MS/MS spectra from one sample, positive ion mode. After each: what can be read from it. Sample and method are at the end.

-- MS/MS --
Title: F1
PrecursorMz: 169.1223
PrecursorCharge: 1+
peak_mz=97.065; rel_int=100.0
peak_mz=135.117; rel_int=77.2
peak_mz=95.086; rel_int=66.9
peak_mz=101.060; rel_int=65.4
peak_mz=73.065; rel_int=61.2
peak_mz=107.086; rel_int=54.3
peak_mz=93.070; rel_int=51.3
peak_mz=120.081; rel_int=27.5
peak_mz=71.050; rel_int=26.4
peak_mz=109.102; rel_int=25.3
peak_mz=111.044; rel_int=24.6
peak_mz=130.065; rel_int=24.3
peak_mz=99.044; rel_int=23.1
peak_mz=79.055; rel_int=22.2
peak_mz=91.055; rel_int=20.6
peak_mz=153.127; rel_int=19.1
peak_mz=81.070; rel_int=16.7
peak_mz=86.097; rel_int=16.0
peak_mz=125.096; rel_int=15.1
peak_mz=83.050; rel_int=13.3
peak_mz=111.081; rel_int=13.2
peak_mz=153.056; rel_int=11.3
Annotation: Precursor loses C2H4O2 to 109.102, C5H8 to 101.060. By mass alone: 153.127 C10H17O+, 135.117 C10H15+, 125.096 C8H13O+, 111.081 C7H11O+, 111.044 C6H7O2+, 109.102 C8H13+, 107.086 C8H11+, 101.060 C5H9O2+, 99.044 C5H7O2+, 97.065 C6H9O+, 95.086 C7H11+, 93.070 C7H9+, 83.050 C5H7O+, 81.070 C6H9+, 79.055 C6H7+, 73.065 C4H9O+, 71.050 C4H7O+. No formula scored well. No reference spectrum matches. RT = 561 s

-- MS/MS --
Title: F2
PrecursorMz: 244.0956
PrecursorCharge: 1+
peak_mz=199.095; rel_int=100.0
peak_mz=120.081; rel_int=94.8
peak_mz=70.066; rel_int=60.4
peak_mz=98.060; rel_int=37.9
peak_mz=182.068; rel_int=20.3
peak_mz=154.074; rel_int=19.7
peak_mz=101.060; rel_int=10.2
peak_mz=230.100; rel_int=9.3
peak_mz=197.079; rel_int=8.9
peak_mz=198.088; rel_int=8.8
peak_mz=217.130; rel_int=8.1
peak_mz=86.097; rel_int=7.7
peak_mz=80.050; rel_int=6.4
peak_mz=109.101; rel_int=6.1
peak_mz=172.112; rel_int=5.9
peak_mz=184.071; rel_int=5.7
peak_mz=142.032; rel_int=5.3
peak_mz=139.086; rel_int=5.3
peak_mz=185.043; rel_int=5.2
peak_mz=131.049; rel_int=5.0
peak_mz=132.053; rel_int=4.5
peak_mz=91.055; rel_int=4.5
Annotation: By mass alone: 120.081 C8H10N+, 109.101 C8H13+, 101.060 C5H9O2+, 98.060 C5H8NO+, 86.097 C5H12N+, 80.050 C5H6N+, 70.066 C4H8N+. No formula scored well. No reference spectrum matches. RT = 565 s

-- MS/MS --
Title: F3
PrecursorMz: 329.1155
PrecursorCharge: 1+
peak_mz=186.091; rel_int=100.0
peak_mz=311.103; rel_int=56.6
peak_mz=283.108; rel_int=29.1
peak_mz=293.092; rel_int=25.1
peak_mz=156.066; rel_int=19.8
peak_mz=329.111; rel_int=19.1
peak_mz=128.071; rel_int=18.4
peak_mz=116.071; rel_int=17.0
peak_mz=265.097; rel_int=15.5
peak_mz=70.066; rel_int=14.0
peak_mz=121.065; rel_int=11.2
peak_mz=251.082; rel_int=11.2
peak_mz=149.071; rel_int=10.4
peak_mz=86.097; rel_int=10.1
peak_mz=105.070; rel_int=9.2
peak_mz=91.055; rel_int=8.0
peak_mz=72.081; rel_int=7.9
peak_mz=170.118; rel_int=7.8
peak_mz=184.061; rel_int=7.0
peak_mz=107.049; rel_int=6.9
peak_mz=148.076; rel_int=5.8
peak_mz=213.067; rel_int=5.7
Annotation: By mass alone: 170.118 C9H16NO2+, 156.066 C7H10NO3+, 148.076 C9H10NO+, 128.071 C6H10NO2+, 121.065 C8H9O+, 116.071 C5H10NO2+, 107.049 C7H7O+, 105.070 C8H9+, 91.055 C7H7+, 86.097 C5H12N+, 72.081 C4H10N+, 70.066 C4H8N+. No formula scored well. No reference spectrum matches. RT = 567 s

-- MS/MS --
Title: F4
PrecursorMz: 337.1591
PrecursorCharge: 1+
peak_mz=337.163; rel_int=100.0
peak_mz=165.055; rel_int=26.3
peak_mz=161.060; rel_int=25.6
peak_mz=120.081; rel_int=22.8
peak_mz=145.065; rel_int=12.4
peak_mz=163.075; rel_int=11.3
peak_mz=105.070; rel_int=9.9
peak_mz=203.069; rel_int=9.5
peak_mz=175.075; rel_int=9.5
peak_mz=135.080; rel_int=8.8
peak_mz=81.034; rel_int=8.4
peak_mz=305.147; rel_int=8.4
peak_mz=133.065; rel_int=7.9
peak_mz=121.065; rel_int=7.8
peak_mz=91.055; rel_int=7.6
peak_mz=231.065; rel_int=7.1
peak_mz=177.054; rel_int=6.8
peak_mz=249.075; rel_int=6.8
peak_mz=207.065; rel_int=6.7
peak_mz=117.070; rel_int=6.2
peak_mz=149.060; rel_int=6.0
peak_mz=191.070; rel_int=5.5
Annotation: By mass alone: 135.080 C9H11O+, 121.065 C8H9O+, 120.081 C8H10N+, 117.070 C9H9+, 105.070 C8H9+, 91.055 C7H7+, 81.034 C5H5O+. No formula scored well. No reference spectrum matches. RT = 574 s

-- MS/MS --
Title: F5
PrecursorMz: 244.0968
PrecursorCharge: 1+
peak_mz=120.081; rel_int=100.0; annotation=C8H10N+
peak_mz=70.066; rel_int=63.7; annotation=C4H8N+
peak_mz=199.094; rel_int=60.9
peak_mz=135.117; rel_int=37.6
peak_mz=98.060; rel_int=28.4; annotation=C5H8NO+
peak_mz=93.070; rel_int=22.9; annotation=C7H9+
peak_mz=154.074; rel_int=18.9
peak_mz=79.055; rel_int=18.2; annotation=C6H7+
peak_mz=86.097; rel_int=17.6
peak_mz=149.132; rel_int=17.0
peak_mz=85.065; rel_int=16.7; annotation=C5H9O+
peak_mz=109.101; rel_int=15.5
peak_mz=177.127; rel_int=14.7
peak_mz=107.086; rel_int=12.7; annotation=C8H11+
peak_mz=147.121; rel_int=12.6
peak_mz=182.068; rel_int=11.3
peak_mz=129.111; rel_int=11.3
peak_mz=146.118; rel_int=10.5
peak_mz=153.127; rel_int=9.8
peak_mz=81.070; rel_int=8.5; annotation=C6H9+
peak_mz=217.134; rel_int=8.2
peak_mz=128.107; rel_int=8.1
Annotation: Best ion formula, uncertain: C14H14NO3+. This scan alone may not settle the call. (p = 0.77). RT = 576 s

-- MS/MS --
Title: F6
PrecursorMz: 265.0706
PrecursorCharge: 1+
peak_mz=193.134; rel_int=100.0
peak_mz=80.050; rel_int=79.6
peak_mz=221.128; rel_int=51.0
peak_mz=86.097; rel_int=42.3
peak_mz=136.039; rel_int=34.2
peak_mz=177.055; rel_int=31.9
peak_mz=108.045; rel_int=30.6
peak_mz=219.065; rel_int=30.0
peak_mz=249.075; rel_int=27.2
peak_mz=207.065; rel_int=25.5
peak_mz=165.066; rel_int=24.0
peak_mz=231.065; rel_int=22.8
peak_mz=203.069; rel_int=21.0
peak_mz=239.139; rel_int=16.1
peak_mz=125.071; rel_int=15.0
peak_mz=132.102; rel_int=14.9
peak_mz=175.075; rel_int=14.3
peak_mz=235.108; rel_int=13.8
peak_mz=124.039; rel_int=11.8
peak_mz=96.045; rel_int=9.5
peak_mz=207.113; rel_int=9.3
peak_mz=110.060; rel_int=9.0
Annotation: Precursor loses CH2O2 to 219.065. By mass alone: 132.102 C6H14NO2+, 125.071 C6H9N2O+, 124.039 C6H6NO2+, 110.060 C6H8NO+, 108.045 C6H6NO+, 96.045 C5H6NO+, 86.097 C5H12N+, 80.050 C5H6N+. No formula scored well. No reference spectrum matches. RT = 577 s

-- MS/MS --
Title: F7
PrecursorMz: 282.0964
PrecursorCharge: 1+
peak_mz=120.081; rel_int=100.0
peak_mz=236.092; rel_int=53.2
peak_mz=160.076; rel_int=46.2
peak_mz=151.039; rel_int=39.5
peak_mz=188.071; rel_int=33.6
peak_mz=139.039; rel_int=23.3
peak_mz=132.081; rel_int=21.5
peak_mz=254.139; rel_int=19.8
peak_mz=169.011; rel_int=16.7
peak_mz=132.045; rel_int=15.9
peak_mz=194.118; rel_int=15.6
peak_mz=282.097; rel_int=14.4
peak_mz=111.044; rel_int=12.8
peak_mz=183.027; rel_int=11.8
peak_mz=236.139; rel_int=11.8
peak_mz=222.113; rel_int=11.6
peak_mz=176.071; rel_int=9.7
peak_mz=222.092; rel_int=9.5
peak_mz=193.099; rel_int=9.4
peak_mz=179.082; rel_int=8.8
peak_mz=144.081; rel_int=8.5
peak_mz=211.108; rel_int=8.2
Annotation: Precursor loses CH2O2 to 236.092. Ranked ion formulas (unconfirmed): C13H16NO6+ (73% of fragment height). Top candidate: [M+H]+ of C13H15NO6. If C13H16NO6+: assigned ions: 236.092 C12H14NO4+, 194.118 C11H16NO2+, 188.071 C11H10NO2+, 176.071 C10H10NO2+, 160.076 C10H10NO+, 151.039 C8H7O3+, 144.081 C10H10N+, 139.039 C7H7O3+, 132.081 C9H10N+, 132.045 C8H6NO+, 120.081 C8H10N+, 111.044 C6H7O2+. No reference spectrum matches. RT = 579 s

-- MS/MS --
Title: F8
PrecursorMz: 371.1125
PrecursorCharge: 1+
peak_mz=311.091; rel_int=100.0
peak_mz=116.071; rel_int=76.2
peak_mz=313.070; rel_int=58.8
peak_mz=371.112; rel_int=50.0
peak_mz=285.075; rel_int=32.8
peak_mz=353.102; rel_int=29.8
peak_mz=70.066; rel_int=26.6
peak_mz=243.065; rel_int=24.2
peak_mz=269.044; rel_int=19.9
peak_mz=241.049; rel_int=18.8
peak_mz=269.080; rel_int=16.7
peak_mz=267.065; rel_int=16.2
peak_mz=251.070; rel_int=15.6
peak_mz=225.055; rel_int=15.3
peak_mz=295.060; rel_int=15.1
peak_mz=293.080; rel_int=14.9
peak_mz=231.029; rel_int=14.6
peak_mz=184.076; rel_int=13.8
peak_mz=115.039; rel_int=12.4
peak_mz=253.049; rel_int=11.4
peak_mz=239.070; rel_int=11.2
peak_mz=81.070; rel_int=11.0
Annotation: Precursor loses H2O to 353.102, C2H4O2 to 311.091, C5H8O4 to 239.070, C6H10O4 to 225.055. By mass alone: 116.071 C5H10NO2+, 115.039 C5H7O3+, 81.070 C6H9+, 70.066 C4H8N+. No formula scored well. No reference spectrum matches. RT = 588 s

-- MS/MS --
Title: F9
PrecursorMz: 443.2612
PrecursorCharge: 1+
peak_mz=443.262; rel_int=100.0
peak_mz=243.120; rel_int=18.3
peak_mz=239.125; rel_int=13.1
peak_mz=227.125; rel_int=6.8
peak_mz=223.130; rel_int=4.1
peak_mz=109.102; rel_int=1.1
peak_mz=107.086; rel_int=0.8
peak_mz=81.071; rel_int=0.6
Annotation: By mass alone: 109.102 C8H13+. No formula scored well. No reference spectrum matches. RT = 591 s

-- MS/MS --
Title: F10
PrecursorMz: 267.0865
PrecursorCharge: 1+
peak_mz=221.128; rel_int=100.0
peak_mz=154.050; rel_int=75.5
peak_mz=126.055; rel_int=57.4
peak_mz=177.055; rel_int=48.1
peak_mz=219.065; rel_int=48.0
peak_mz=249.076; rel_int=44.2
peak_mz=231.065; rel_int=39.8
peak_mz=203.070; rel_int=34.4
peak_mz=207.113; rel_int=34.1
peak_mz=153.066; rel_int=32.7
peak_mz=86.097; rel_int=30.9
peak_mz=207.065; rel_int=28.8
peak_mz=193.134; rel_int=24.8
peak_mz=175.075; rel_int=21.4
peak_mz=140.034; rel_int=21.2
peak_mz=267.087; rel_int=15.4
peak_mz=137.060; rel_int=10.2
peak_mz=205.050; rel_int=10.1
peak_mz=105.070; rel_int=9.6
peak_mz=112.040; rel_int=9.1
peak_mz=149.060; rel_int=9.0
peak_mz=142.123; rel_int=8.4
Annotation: Precursor loses H2O to 249.076, 2 H2O to 231.065, C2H4O2 to 207.065, CH2O2 + H2O to 203.070. By mass alone: 126.055 C6H8NO2+, 112.040 C5H6NO2+, 105.070 C8H9+, 86.097 C5H12N+. No formula scored well. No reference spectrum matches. RT = 601 s

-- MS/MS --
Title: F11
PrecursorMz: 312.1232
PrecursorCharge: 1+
peak_mz=95.050; rel_int=100.0; annotation=C6H7O+
peak_mz=151.075; rel_int=87.6; annotation=C9H11O2+
peak_mz=198.055; rel_int=37.1; annotation=C12H8NO2+
peak_mz=312.121; rel_int=26.2; annotation=precursor
peak_mz=105.070; rel_int=23.2; annotation=C8H9+
peak_mz=109.029; rel_int=18.7; annotation=C6H5O2+
peak_mz=218.081; rel_int=18.4; annotation=C12H12NO3+
peak_mz=170.060; rel_int=15.4; annotation=C11H8NO+
peak_mz=294.279; rel_int=14.2
peak_mz=230.081; rel_int=13.2; annotation=C13H12NO3+
peak_mz=91.055; rel_int=12.9; annotation=C7H7+
peak_mz=86.061; rel_int=12.1; annotation=C4H8NO+
peak_mz=270.076; rel_int=10.5; annotation=C15H12NO4+
peak_mz=119.049; rel_int=9.5; annotation=C8H7O+
peak_mz=216.066; rel_int=8.8; annotation=C12H10NO3+
peak_mz=180.081; rel_int=8.4; annotation=C13H10N+
peak_mz=203.057; rel_int=7.7
peak_mz=111.044; rel_int=7.4; annotation=C6H7O2+
peak_mz=109.065; rel_int=7.4; annotation=C7H9O+
peak_mz=276.204; rel_int=6.8
peak_mz=86.097; rel_int=6.7
peak_mz=81.070; rel_int=6.7; annotation=C6H9+
Annotation: Best ion formula, uncertain: C18H18NO4+. (p = 0.65). RT = 606 s

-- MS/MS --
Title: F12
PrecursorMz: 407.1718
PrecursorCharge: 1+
peak_mz=235.060; rel_int=100.0; annotation=C12H11O5+
peak_mz=407.175; rel_int=40.1; annotation=precursor
peak_mz=193.050; rel_int=18.4; annotation=C10H9O4+
peak_mz=203.034; rel_int=14.3; annotation=C11H7O4+
peak_mz=291.086; rel_int=13.3; annotation=C15H15O6+
peak_mz=175.039; rel_int=10.6; annotation=C10H7O3+
peak_mz=114.092; rel_int=9.9
peak_mz=113.024; rel_int=9.6; annotation=C5H5O3+
peak_mz=109.065; rel_int=9.5; annotation=C7H9O+
peak_mz=207.065; rel_int=8.8; annotation=C11H11O4+
peak_mz=263.091; rel_int=8.4; annotation=C14H15O5+
peak_mz=153.091; rel_int=7.8; annotation=C9H13O2+
peak_mz=237.076; rel_int=7.4; annotation=C12H13O5+
peak_mz=131.118; rel_int=6.3
peak_mz=323.137; rel_int=6.1
peak_mz=105.070; rel_int=5.5; annotation=C8H9+
peak_mz=250.105; rel_int=5.1
peak_mz=165.055; rel_int=4.7; annotation=C9H9O3+
peak_mz=95.050; rel_int=4.5; annotation=C6H7O+
peak_mz=177.055; rel_int=4.2; annotation=C10H9O3+
peak_mz=175.075; rel_int=4.2; annotation=C11H11O2+
peak_mz=203.070; rel_int=4.0
Annotation: C21H27O8+; most likely C21H26O8 as [M+H]+. No structure assigned. (p = 0.77). RT = 607 s.
Candidates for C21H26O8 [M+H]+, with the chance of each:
COc1cc(O)c2c(c1OC)C=CCC(O)C(O)C(=O)C=CC(C)C(C)OC2=O, p=0.08
COc1cc(O)c2c(c1)C1OC1CC(O)C(OC)C(=O)C=CC(C)C(C)OC2=O (in silico), p=0.04
not listed, p=0.88

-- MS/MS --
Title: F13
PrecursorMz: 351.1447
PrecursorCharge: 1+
peak_mz=219.065; rel_int=100.0; annotation=C12H11O4+
peak_mz=108.045; rel_int=38.6
peak_mz=165.055; rel_int=31.5; annotation=C9H9O3+
peak_mz=179.070; rel_int=28.7; annotation=C10H11O3+
peak_mz=161.060; rel_int=22.8; annotation=C10H9O2+
peak_mz=261.076; rel_int=19.7; annotation=C14H13O5+
peak_mz=221.081; rel_int=18.3; annotation=C12H13O4+
peak_mz=145.065; rel_int=14.2; annotation=C10H9O+
peak_mz=163.075; rel_int=14.1; annotation=C10H11O2+
peak_mz=105.070; rel_int=13.0; annotation=C8H9+
peak_mz=226.086; rel_int=12.2
peak_mz=141.055; rel_int=9.2; annotation=C7H9O3+
peak_mz=191.070; rel_int=9.1; annotation=C11H11O3+
peak_mz=121.065; rel_int=7.8; annotation=C8H9O+
peak_mz=135.081; rel_int=7.8; annotation=C9H11O+
peak_mz=193.050; rel_int=7.1; annotation=C10H9O4+
peak_mz=167.070; rel_int=7.0; annotation=C9H11O3+
peak_mz=133.065; rel_int=6.9; annotation=C9H9O+
peak_mz=351.140; rel_int=6.9
peak_mz=91.055; rel_int=6.5; annotation=C7H7+
peak_mz=279.086; rel_int=6.3; annotation=C14H15O6+
peak_mz=201.055; rel_int=6.3; annotation=C12H9O3+
Annotation: C18H23O7+; most likely C18H22O7 as [M+H]+. No structure assigned. (p = 0.83). RT = 610 s

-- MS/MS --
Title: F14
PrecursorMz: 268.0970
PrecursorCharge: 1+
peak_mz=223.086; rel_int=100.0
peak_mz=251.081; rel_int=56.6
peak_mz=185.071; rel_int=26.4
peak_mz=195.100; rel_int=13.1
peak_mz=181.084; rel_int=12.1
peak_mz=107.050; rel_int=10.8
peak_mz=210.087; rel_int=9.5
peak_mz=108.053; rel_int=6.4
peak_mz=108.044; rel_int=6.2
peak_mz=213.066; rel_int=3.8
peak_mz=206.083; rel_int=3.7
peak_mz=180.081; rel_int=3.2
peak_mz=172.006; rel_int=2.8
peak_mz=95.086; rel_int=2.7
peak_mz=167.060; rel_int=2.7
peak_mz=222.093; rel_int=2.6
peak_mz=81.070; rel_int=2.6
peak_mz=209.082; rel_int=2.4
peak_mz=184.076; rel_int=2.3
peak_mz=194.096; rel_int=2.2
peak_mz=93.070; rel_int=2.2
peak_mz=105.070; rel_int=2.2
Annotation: Best ion formula, uncertain: C16H14NO3+. Much of the strong signal is not assigned to this ion. RT = 615 s

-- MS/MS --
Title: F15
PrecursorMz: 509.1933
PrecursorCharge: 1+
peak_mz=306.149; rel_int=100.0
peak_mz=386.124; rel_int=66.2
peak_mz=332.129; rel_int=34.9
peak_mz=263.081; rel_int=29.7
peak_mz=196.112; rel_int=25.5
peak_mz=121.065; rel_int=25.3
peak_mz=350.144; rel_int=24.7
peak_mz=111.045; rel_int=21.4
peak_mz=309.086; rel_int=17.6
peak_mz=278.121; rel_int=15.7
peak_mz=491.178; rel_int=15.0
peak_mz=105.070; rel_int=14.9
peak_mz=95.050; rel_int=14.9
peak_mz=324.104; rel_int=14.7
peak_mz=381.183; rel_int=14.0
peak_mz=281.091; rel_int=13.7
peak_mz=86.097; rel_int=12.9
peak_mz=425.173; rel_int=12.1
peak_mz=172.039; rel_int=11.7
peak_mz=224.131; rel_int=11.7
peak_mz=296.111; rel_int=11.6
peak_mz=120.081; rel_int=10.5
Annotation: By mass alone: 121.065 C8H9O+, 120.081 C8H10N+, 111.045 C6H7O2+, 105.070 C8H9+, 95.050 C6H7O+, 86.097 C5H12N+. No formula scored well. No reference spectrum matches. RT = 617 s

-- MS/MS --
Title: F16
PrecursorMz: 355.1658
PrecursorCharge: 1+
peak_mz=194.081; rel_int=100.0; annotation=C10H12NO3+
peak_mz=166.086; rel_int=84.3; annotation=C9H12NO2+
peak_mz=134.060; rel_int=83.9; annotation=C8H8NO+
peak_mz=174.091; rel_int=57.8; annotation=C11H12NO+
peak_mz=271.144; rel_int=57.2; annotation=C16H19N2O2+
peak_mz=108.045; rel_int=53.2; annotation=C6H6NO+
peak_mz=355.168; rel_int=46.0; annotation=precursor
peak_mz=106.066; rel_int=30.9; annotation=C7H8N+
peak_mz=337.154; rel_int=30.4
peak_mz=132.081; rel_int=19.8; annotation=C9H10N+
peak_mz=323.138; rel_int=19.7
peak_mz=105.070; rel_int=19.0; annotation=C8H9+
peak_mz=293.128; rel_int=18.7; annotation=C18H17N2O2+
peak_mz=156.081; rel_int=15.4; annotation=C11H10N+
peak_mz=95.050; rel_int=14.2; annotation=C6H7O+
peak_mz=144.081; rel_int=13.7; annotation=C10H10N+
peak_mz=130.065; rel_int=12.0; annotation=C9H8N+
peak_mz=243.149; rel_int=11.9; annotation=C15H19N2O+
peak_mz=196.133; rel_int=10.7; annotation=C11H18NO2+
peak_mz=86.097; rel_int=10.6; annotation=C5H12N+
peak_mz=91.055; rel_int=10.6; annotation=C7H7+
peak_mz=120.081; rel_int=10.5; annotation=C8H10N+
Annotation: Best ion formula, uncertain: C20H23N2O4+. This scan alone may not settle the call. (p = 0.71). RT = 617 s

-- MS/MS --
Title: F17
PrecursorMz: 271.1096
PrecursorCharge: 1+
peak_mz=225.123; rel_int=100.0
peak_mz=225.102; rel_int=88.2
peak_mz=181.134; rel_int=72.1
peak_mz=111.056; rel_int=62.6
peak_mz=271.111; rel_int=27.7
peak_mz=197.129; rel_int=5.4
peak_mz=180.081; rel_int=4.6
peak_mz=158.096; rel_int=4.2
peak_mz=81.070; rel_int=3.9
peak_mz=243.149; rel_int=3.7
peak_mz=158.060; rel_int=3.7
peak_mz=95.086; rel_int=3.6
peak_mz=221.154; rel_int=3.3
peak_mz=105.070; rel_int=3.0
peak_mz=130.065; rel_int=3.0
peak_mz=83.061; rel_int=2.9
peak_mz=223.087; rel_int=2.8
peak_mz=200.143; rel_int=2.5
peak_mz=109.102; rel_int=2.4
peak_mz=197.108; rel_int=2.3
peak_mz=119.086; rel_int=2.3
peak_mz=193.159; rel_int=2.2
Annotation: Best ion formula, uncertain: C14H20ClO3+. The call may need more than this one scan. Much of the strong signal is not assigned to this ion. RT = 618 s

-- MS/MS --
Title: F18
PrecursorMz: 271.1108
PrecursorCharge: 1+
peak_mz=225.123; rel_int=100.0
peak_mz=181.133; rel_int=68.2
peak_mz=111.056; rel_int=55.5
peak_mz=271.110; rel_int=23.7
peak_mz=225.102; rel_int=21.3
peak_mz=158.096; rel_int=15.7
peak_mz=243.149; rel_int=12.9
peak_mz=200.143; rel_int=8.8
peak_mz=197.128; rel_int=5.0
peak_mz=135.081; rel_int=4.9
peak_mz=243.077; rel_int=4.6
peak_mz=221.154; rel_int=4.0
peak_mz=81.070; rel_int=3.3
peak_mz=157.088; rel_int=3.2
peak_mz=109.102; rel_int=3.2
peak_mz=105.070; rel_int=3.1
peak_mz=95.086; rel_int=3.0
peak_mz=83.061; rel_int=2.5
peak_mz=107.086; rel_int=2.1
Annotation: By mass alone: 111.056 C5H7N2O+. No formula scored well. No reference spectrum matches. RT = 620 s

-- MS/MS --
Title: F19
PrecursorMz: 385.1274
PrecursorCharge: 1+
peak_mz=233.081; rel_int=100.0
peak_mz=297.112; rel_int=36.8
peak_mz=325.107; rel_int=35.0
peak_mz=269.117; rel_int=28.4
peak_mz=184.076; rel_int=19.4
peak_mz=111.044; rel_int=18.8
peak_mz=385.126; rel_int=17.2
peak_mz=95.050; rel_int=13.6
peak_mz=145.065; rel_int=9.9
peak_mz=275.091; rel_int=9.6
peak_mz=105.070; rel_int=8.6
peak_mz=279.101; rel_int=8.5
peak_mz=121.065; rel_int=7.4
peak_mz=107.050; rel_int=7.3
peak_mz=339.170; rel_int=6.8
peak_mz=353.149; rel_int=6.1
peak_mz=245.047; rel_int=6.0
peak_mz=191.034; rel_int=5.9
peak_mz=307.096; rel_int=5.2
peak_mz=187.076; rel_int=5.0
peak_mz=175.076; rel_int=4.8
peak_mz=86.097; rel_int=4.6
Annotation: Precursor loses C2H4O2 to 325.107. By mass alone: 121.065 C8H9O+, 111.044 C6H7O2+, 107.050 C7H7O+, 105.070 C8H9+, 95.050 C6H7O+. No formula scored well. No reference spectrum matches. RT = 621 s

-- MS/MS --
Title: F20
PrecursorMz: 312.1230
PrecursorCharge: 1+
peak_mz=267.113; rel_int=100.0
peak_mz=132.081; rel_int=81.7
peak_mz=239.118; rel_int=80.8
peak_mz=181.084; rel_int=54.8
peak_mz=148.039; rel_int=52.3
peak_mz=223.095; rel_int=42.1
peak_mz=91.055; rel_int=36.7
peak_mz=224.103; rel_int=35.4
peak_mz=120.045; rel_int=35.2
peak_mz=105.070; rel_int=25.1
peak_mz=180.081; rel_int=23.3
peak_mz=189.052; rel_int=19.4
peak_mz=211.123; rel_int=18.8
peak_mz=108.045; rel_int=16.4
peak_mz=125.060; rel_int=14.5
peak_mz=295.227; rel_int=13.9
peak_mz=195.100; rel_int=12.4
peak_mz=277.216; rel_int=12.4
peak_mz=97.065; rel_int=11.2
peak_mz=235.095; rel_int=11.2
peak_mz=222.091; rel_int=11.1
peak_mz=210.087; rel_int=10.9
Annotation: The ion is C18H18NO4+. This scan alone may not settle the call. RT = 622 s

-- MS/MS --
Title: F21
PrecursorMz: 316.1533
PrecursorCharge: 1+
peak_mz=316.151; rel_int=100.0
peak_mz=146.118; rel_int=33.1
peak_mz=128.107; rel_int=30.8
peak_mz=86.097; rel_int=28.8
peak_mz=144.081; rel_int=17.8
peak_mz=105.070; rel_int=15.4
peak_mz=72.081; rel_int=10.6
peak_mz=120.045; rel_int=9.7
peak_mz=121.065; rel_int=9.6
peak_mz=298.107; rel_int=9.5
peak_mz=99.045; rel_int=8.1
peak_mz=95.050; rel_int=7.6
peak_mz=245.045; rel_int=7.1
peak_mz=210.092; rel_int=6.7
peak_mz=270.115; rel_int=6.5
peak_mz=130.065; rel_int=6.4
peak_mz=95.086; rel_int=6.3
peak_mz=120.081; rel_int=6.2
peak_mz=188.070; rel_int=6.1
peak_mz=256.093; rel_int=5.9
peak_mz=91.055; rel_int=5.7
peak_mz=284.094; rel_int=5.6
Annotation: By mass alone: 146.118 C7H16NO2+, 144.081 C10H10N+, 130.065 C9H8N+, 128.107 C7H14NO+, 121.065 C8H9O+, 120.081 C8H10N+, 105.070 C8H9+, 99.045 C5H7O2+, 95.086 C7H11+, 95.050 C6H7O+, 91.055 C7H7+, 86.097 C5H12N+, 72.081 C4H10N+. Ranked ion formulas (unconfirmed): C18H22NO4+ (80% of fragment height). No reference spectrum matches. RT = 625 s

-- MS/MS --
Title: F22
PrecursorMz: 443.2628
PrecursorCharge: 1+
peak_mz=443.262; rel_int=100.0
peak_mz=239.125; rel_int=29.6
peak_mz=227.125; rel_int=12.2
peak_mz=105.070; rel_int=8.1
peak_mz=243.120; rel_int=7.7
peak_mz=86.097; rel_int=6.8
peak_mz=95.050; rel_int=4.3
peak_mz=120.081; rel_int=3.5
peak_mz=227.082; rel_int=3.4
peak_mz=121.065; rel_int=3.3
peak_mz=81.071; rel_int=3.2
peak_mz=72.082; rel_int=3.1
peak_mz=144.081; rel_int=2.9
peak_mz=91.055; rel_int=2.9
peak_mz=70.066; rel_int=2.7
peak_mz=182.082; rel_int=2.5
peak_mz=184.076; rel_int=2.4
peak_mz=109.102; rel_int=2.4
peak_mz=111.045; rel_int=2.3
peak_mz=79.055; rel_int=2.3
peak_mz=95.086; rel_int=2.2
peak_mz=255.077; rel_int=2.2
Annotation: By mass alone: 144.081 C10H10N+, 121.065 C8H9O+, 120.081 C8H10N+, 111.045 C6H7O2+, 109.102 C8H13+, 105.070 C8H9+, 95.086 C7H11+, 95.050 C6H7O+, 91.055 C7H7+, 86.097 C5H12N+, 81.071 C6H9+, 79.055 C6H7+, 70.066 C4H8N+. No formula scored well. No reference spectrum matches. RT = 628 s

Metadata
Species named by the depositors: Streptomyces
Instrument: Q Exactive
Genotype: wild type
Extract: methanol
Data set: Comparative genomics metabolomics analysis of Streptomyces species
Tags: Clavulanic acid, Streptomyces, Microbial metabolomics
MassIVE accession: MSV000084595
